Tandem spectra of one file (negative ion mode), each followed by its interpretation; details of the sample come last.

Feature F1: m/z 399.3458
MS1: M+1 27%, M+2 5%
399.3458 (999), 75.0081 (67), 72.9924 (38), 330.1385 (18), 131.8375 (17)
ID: The ion is C24H47O4-. A better scan would help confirm this. Retention 3.5 min. CE 35.

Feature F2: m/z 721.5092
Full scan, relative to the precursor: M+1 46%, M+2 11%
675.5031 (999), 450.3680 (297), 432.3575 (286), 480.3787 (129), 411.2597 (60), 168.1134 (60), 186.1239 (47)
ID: Assigned ions: 675.5031 C38H67N4O6-, 432.3575 C26H46N3O2-, 411.2597 C20H35N4O5-, 168.1134 C8H14N3O-. Best ion formula, uncertain: C39H69N4O8-. Retention 3.5 min. CE 35.

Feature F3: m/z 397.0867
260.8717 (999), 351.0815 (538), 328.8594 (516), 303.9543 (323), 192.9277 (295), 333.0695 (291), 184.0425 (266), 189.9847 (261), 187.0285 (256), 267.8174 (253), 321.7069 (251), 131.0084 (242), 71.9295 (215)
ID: Likely inorganic or metal-containing ion. The spectrum may be mixed. Retention 3.5 min. CE 35.

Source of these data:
Source: Homo sapiens
Acquired on: Obitrap ID-X Tribrid
This injection: method: HILIC, negative ESI, metabolomics; time: 834 days post-mortem; clinical group: deceased body donor; material: tibial bone; decomposition stage: Skeletonised
Dataset: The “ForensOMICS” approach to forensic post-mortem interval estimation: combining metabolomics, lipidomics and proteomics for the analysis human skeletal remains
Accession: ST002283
